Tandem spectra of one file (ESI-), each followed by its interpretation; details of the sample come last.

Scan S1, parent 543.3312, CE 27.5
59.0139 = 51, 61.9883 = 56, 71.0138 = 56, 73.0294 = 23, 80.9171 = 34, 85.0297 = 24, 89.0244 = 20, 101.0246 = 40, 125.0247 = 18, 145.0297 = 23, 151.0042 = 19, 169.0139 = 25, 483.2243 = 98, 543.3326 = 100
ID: Low-mass fragments fit 125.0247 C6H5O3-, 101.0246 C4H5O3-, 89.0244 C3H5O3-, 85.0297 C4H5O2-, 73.0294 C3H5O2-, 71.0138 C3H3O2-, 59.0139 C2H3O2-. Possible markers: 89.0244 (lactate).

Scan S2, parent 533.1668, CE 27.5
59.0139 = 100 "C2H3O2-", 61.9885 = 2, 145.0299 = 6 "C9H5O2-", 161.0248 = 3, 165.0199 = 2, 283.0970 = 4, 311.0928 = 82 "C18H15O5-", 312.0963 = 4
ID: Best ion formula, uncertain: C26H29O12-. (p = 0.89).

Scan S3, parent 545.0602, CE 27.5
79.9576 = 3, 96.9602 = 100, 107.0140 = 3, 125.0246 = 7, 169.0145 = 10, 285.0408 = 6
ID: Ranked ion formulas (unconfirmed): C21H21O15S- (100% of fragment height). The first would be C21H22O15S as [M-H]-. If C21H21O15S-: peaks explained: 285.0408 C15H9O6-, 169.0145 C7H5O5-, 125.0246 C6H5O3-, 96.9602 HO4S-.

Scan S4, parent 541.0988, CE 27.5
59.0139 = 14 "C2H3O2-", 61.9884 = 10, 71.0138 = 6 "C3H3O2-", 107.0142 = 6, 123.0091 = 7, 125.0246 = 11 "C6H5O3-", 133.0296 = 8 "C8H5O2-", 151.0038 = 10, 161.0245 = 7 "C9H5O3-", 169.0144 = 15 "C7H5O5-", 284.0328 = 77 "C15H8O6-•", 285.0405 = 100 "C15H9O6-", 505.2665 = 9, 541.1000 = 91 "C26H21O13- precursor"
ID: Ion C26H21O13-, likely [M-H]- of C26H22O13; structure open. (p = 0.79).

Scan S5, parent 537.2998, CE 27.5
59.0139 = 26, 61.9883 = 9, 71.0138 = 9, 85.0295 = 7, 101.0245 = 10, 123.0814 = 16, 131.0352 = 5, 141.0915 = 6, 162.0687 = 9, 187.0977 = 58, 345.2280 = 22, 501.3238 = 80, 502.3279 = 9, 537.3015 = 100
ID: Neutral losses: HCl to 501.3238. Low-mass fragments fit 131.0352 C5H7O4-, 123.0814 C8H11O-, 101.0245 C4H5O3-, 85.0295 C4H5O2-, 71.0138 C3H3O2-, 59.0139 C2H3O2-.

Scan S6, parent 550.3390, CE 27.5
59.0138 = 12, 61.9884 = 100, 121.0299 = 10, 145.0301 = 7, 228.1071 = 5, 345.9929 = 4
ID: Ranked ion formulas (unconfirmed): C30H48NO8- (82% of fragment height). If C30H48NO8-: assigned ions: 145.0301 C9H5O2-, 121.0299 C7H5O2-, 59.0138 C2H3O2-.

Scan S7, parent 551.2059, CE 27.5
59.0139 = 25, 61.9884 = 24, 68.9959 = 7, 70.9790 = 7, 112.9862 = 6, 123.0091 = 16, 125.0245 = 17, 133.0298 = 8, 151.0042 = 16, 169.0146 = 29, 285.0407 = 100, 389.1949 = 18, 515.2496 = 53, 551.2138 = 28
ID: Low-mass fragments fit 125.0245 C6H5O3-, 59.0139 C2H3O2-.

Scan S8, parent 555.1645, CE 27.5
59.0138 = 27 "C2H3O2-", 61.9883 = 16, 71.0138 = 15 "C3H3O2-", 96.9601 = 39, 107.0140 = 16, 119.0503 = 24 "C8H7O-", 123.0091 = 30, 125.0246 = 68 "C6H5O3-", 163.0409 = 24 "C9H7O3-", 169.0142 = 100 "C7H5O5-", 211.0248 = 65 "C9H7O6-", 271.0457 = 71 "C11H11O8-", 519.1886 = 36 "C26H31O11- (HCl lost)", 537.1951 = 18
ID: Best ion formula, uncertain: C26H32ClO11-. (p = 0.72).

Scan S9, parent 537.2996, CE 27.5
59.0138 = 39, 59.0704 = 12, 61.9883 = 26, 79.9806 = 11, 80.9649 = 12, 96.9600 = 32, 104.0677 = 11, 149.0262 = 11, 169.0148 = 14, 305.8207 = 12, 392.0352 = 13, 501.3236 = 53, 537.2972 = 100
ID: Neutral losses: HCl to 501.3236. Low-mass fragments fit 59.0138 C2H3O2-.

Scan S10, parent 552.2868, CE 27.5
59.0138 = 4, 61.9884 = 4, 78.9591 = 28, 152.9962 = 4, 168.0438 = 4, 224.0695 = 12, 242.0794 = 3, 277.2175 = 100 "C18H29O2-", 278.2220 = 5, 471.3474 = 3, 502.2946 = 80, 503.2994 = 5
ID: Tentatively the lipid LPC 18:3 (C26H48NO7P, [M+Cl]-). (p = 0.60).

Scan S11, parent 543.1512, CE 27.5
59.0138 = 4 "C2H3O2-", 61.9883 = 4, 107.0139 = 2, 133.0296 = 9 "C8H5O2-", 151.0038 = 6, 175.0403 = 2, 199.0399 = 2, 285.0406 = 100 "C15H9O6-", 286.0446 = 3
ID: Ion C27H27O12-, likely [M-H]- of C27H28O12; structure open. (p = 0.86).

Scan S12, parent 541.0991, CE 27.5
133.0296 = 10 "C8H5O2-", 151.0038 = 5, 175.0402 = 3, 199.0400 = 2, 285.0406 = 100 "C15H9O6-", 286.0441 = 4
ID: Best ion formula, uncertain: C26H21O13-. (p = 0.87).

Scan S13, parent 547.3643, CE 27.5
59.0138 = 100 "C2H3O2-", 471.3482 = 4 "C30H47O4- (C2H4O3 lost)", 547.3671 = 5 "C32H51O7- precursor"
ID: Ion C32H51O7-, likely [M-H]- of C32H52O7; structure open. (p = 0.71).

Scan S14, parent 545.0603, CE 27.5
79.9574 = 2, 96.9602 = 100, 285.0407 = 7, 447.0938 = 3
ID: Reads as inorganic or metal-containing ion. (p = 0.80).

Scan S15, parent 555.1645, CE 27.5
59.0138 = 27 "C2H3O2-", 61.9883 = 16, 71.0138 = 15 "C3H3O2-", 96.9601 = 39, 107.0140 = 16, 119.0503 = 24 "C8H7O-", 123.0091 = 30, 125.0246 = 68 "C6H5O3-", 163.0409 = 24 "C9H7O3-", 169.0142 = 100 "C7H5O5-", 211.0248 = 65 "C9H7O6-", 271.0457 = 71 "C11H11O8-", 519.1886 = 36 "C26H31O11- (HCl lost)", 537.1951 = 18
ID: Best ion formula, uncertain: C26H32ClO11-. (p = 0.72).

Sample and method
Species named by the depositors: Punica granatum
Acquired on: Q Exactive
Data set: Reference metabolome of Punica granatum, several tissues, redundant spectra removed
